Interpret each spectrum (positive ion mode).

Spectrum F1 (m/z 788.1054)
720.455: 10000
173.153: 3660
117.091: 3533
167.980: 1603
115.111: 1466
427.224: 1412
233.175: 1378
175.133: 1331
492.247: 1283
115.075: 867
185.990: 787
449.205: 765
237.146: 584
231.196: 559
Fragments with one fitting formula: 173.153 C10H21O2+, 115.075 C6H11O2+. Retention time: 837 s.

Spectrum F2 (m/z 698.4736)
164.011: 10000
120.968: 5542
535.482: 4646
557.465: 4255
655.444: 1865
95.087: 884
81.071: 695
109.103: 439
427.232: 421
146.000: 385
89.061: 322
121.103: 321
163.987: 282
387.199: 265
Probably PE 31:1, C36H70NO8P, as [M+Na]+. Retention time: 821 s.
Peaks: 120.968: C2H2O4P+

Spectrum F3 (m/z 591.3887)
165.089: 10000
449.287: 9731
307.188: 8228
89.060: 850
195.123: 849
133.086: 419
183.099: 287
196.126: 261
Tentative composition C29H60KO9+. Another ion of the same compound would help confirm this. Retention time: 746 s.

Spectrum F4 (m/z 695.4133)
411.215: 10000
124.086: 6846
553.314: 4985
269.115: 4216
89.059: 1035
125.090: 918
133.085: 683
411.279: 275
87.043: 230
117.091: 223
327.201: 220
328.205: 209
Likely formula C36H64O10 ([M+K]+, ion C36H64KO10+). Another ion of the same compound would help confirm this. Retention time: 777 s.
Peaks: 269.115: C12H22KO4+ | 411.215: C20H36KO6+ | 553.314: C28H50KO8+

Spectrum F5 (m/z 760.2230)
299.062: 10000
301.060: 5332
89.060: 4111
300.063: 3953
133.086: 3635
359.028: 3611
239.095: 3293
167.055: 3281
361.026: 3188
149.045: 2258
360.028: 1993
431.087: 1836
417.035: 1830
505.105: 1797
Likely siloxane background ion. Retention time: 815 s.

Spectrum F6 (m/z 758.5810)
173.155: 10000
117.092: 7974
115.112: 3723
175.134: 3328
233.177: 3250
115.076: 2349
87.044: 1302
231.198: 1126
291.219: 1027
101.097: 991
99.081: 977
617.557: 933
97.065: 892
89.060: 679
Fragments with one fitting formula: 115.112 C7H15O+, 115.076 C6H11O2+, 99.081 C6H11O+, 97.065 C6H9O+, 89.060 C4H9O2+, 87.044 C4H7O2+. Retention time: 787 s.

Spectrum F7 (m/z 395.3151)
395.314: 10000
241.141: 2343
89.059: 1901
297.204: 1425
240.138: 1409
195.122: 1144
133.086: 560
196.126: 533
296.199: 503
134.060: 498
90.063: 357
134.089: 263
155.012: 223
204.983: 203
Likely formula C22H44O4 ([M+Na]+, ion C22H44NaO4+). This scan alone may not settle the call. Retention time: 734 s.
Peaks: 241.141: C11H22NaO4+ | 297.204: C15H30NaO4+ | 395.314: C22H44NaO4+ precursor

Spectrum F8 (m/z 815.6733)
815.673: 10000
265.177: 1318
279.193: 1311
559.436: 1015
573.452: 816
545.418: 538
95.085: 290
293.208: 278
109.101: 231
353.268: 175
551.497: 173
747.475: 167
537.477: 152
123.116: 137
Fragments with one fitting formula: 123.116 C9H15+, 109.101 C8H13+, 95.085 C7H11+. Retention time: 811 s.

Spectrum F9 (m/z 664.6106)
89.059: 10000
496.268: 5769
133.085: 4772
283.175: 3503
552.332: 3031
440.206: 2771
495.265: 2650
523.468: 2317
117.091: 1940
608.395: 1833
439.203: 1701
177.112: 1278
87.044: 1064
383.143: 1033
Fragments with one fitting formula: 89.059 C4H9O2+, 87.044 C4H7O2+. Possible markers: 89.059 (polyethylene glycol unit). Retention time: 816 s.

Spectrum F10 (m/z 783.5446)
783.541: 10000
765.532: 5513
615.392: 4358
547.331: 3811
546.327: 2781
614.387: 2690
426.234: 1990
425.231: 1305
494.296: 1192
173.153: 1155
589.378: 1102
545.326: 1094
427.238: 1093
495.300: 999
Precursor loses H2O to 765.532. Fragments with one fitting formula: 173.153 C10H21O2+. Retention time: 730 s.

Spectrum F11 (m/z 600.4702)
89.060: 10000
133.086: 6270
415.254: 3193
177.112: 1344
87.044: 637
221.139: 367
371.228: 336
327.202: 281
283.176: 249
[M+NH4]+ of C30H62O10; probably Polidocanol, CCCCCCCCCCCCOCCOCCOCCOCCOCCOCCOCCOCCOCCO or a near isomer. Likely class: Organooxygen compounds. Retention time: 751 s.
Peaks: 87.044: C4H7O2+ | 89.060: C4H9O2+ | 133.086: C6H13O3+ | 177.112: C8H17O4+ | 415.254: C18H39O10+
Ranked candidates for C30H62O10 [M+NH4]+: 86% Polidocanol, CCCCCCCCCCCCOCCOCCOCCOCCOCCOCCOCCOCCOCCO | 14% other

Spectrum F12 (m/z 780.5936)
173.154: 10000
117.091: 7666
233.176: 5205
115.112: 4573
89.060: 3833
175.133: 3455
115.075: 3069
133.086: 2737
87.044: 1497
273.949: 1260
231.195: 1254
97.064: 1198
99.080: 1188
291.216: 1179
Fragments with one fitting formula: 173.154 C10H21O2+, 133.086 C6H13O3+, 117.091 C6H13O2+, 115.112 C7H15O+, 115.075 C6H11O2+, 99.080 C6H11O+, 97.064 C6H9O+, 89.060 C4H9O2+, 87.044 C4H7O2+. Possible markers: 133.086 (polyethylene glycol unit), 89.060 (polyethylene glycol unit). Retention time: 732 s.

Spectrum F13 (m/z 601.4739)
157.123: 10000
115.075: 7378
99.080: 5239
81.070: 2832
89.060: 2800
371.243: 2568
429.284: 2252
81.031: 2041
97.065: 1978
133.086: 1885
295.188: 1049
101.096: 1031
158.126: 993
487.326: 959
Fragments with one fitting formula: 157.123 C9H17O2+, 133.086 C6H13O3+, 115.075 C6H11O2+, 101.096 C6H13O+, 99.080 C6H11O+, 97.065 C6H9O+, 89.060 C4H9O2+, 81.070 C6H9+. Possible markers: 133.086 (polyethylene glycol unit), 89.060 (polyethylene glycol unit). Retention time: 722 s.

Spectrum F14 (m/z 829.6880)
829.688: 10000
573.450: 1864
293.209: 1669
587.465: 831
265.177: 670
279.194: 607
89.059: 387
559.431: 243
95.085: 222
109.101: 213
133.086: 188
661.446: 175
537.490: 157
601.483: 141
Tentative composition C50H94NaO7+. Retention time: 757 s.
Peaks: 95.085: C7H11+ | 109.101: C8H13+ | 265.177: C14H26NaO3+ | 279.194: C15H28NaO3+ | 293.209: C16H30NaO3+ | 537.490: C34H65O4+ | 559.431: C33H60NaO5+ | 573.450: C34H62NaO5+ | 587.465: C35H64NaO5+ | 601.483: C36H66NaO5+ | 829.688: C50H94NaO7+ precursor

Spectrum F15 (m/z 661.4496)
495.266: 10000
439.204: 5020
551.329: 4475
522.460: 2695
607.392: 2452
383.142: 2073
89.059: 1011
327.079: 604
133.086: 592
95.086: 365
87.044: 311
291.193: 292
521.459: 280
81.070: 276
Tentative composition C33H66NaO11+. Another ion of the same compound would help confirm this. Much of the strong signal is not assigned to this ion. Retention time: 750 s.

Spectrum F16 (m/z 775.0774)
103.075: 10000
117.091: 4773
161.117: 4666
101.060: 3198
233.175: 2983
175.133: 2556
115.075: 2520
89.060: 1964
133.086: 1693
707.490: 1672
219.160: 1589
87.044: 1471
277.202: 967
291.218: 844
Fragments with one fitting formula: 161.117 C8H17O3+, 133.086 C6H13O3+, 117.091 C6H13O2+, 115.075 C6H11O2+, 103.075 C5H11O2+, 101.060 C5H9O2+, 89.060 C4H9O2+, 87.044 C4H7O2+. Possible markers: 133.086 (polyethylene glycol unit), 89.060 (polyethylene glycol unit). Retention time: 743 s.

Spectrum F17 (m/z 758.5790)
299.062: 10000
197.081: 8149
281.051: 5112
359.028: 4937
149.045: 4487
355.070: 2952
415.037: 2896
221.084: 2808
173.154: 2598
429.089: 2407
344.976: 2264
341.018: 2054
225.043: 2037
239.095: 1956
Fragments with one fitting formula: 173.154 C10H21O2+. Retention time: 813 s.

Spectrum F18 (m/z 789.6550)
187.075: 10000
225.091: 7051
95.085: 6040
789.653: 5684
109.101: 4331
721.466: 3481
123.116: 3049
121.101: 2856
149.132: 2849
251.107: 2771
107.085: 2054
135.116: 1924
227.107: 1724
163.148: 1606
Tentatively CC(C)=CCCC(C)=CCCC(C)=CCCC(C)=CCCC(C)=CCCC(C)=CCCC(C)CCCC(C)CCCC(C)=CCC1=C(C)C(=O)c2ccccc2C1=O or a related isomer (C56H84O2, [M+H]+). Retention time: 838 s.
Peaks: 95.085: C7H11+ | 107.085: C8H11+ | 109.101: C8H13+ | 121.101: C9H13+ | 123.116: C9H15+ | 135.116: C10H15+ | 149.132: C11H17+ | 163.148: C12H19+ | 187.075: C12H11O2+ | 225.091: C15H13O2+ | 227.107: C15H15O2+ | 251.107: C17H15O2+ | 789.653: C56H85O2+ precursor

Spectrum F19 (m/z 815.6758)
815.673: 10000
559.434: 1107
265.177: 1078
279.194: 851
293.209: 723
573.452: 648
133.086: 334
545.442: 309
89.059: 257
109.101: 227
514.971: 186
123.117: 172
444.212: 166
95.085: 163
Tentative composition C49H92NaO7+. Retention time: 760 s.
Peaks: 95.085: C7H11+ | 109.101: C8H13+ | 123.117: C9H15+ | 265.177: C14H26NaO3+ | 279.194: C15H28NaO3+ | 293.209: C16H30NaO3+ | 545.442: C31H61O7+ | 559.434: C33H60NaO5+ | 815.673: C49H92NaO7+ precursor

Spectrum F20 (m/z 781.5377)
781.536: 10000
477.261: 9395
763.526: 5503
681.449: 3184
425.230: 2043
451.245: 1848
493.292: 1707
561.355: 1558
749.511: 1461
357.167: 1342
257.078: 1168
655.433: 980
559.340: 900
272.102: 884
Precursor loses H2O to 763.526, CH4O to 749.511. Retention time: 735 s.

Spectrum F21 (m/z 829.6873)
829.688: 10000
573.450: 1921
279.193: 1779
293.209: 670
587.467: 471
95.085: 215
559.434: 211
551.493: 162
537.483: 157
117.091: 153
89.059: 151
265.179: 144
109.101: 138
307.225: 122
Tentative composition C50H94NaO7+. Retention time: 798 s.
Peaks: 95.085: C7H11+ | 109.101: C8H13+ | 117.091: C6H13O2+ | 265.179: C14H26NaO3+ | 279.193: C15H28NaO3+ | 293.209: C16H30NaO3+ | 307.225: C17H32NaO3+ | 537.483: C32H66NaO4+ | 559.434: C33H60NaO5+ | 573.450: C34H62NaO5+ | 829.688: C50H94NaO7+ precursor

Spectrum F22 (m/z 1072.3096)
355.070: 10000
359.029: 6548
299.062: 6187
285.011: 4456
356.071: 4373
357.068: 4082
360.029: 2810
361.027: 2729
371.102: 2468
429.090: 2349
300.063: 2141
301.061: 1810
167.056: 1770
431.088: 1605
Likely siloxane background ion. Retention time: 741 s.

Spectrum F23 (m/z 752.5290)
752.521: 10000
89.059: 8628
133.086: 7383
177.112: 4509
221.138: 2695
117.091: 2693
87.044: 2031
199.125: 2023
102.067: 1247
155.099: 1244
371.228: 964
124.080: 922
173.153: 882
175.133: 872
Fragments with one fitting formula: 173.153 C10H21O2+, 89.059 C4H9O2+, 87.044 C4H7O2+. Possible markers: 89.059 (polyethylene glycol unit). Retention time: 704 s.

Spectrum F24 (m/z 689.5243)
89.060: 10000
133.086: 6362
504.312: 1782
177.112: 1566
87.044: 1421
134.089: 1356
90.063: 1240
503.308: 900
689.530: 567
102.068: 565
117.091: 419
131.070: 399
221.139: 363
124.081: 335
Tentative composition C34H74NO12+. The selected precursor is its M+1 isotope peak. Retention time: 742 s.

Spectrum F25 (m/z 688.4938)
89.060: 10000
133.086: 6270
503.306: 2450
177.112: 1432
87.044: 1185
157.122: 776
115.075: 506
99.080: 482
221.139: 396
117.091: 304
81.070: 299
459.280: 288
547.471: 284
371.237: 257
Fragments with one fitting formula: 157.122 C9H17O2+, 133.086 C6H13O3+, 115.075 C6H11O2+, 89.060 C4H9O2+, 87.044 C4H7O2+. Possible markers: 133.086 (polyethylene glycol unit), 89.060 (polyethylene glycol unit). Retention time: 762 s.

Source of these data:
Sample origin: Escherichia coli
Acquired on: Orbitrap ID-X
Method: Orbitrap ID-X LC-MS/MS
Medium: LB
Extract: XAD resin
Title: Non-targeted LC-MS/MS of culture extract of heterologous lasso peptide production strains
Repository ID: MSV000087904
